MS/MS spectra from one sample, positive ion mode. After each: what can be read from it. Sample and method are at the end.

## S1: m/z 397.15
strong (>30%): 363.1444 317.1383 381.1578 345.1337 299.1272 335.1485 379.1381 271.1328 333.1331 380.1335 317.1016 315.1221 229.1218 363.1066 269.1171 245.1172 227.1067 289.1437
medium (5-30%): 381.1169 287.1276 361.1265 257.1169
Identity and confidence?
Likely metal adduct ion. Confidence 0.77. Observed at 4.3 min.

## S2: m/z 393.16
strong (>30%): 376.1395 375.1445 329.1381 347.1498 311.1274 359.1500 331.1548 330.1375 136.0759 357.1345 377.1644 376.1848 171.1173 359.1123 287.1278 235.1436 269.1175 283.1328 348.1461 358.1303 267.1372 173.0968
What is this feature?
Likely metal adduct ion. Confidence 0.64. Observed at 4.4 min.

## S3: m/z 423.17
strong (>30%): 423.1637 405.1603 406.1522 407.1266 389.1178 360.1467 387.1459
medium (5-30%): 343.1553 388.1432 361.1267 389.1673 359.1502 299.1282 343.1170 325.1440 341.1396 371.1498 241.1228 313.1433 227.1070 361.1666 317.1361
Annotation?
Likely metal adduct ion. Confidence 0.51. Observed at 4.4 min.

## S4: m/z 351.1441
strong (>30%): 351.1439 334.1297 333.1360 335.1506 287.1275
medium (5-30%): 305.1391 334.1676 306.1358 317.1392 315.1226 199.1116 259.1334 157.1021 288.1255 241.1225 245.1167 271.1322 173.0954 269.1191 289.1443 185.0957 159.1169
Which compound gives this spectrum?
Small ions: 159.1169 C12H15+, 157.1021 C12H13+. No formula scored well. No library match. Observed at 4.4 min.

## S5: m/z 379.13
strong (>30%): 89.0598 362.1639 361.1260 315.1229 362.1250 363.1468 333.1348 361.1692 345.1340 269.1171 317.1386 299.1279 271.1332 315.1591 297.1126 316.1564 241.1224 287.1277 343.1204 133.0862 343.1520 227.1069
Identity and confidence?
Likely calcium adduct ion: CaC14H29NO6S+. Confidence 0.63. Observed at 4.4 min.

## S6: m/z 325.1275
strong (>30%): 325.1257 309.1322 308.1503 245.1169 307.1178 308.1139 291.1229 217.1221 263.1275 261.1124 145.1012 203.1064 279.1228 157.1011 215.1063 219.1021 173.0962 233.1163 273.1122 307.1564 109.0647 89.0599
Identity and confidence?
Likely calcium adduct ion: CaC13H26O5Na+. Confidence 0.65. Observed at 4.5 min.

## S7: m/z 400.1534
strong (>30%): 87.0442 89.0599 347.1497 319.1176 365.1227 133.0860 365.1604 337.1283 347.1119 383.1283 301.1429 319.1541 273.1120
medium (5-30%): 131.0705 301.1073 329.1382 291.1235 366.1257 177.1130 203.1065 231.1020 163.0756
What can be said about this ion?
Likely metal adduct ion. Confidence 0.53. Observed at 4.5 min.

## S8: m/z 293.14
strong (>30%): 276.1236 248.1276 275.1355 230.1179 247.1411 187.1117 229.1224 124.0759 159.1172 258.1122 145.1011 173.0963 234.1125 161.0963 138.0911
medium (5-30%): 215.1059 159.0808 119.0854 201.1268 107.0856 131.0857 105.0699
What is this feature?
Small ions: 159.1172 C12H15+, 145.1011 C11H13+, 131.0857 C10H11+, 124.0759 C7H10NO+, 119.0854 C9H11+, 107.0856 C8H11+, 105.0699 C8H9+. No formula scored well. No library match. Observed at 4.5 min.

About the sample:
Source given for the study: environmental samples
Mass spectrometer: Q Exactive
Preparation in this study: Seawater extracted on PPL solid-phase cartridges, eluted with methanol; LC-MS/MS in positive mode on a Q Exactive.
Method: positive mode
Extract: PPL solid-phase extraction
Material: seawater dissolved organic matter
Study: Marine DOM Hawaii K-Bay Survey
Tags: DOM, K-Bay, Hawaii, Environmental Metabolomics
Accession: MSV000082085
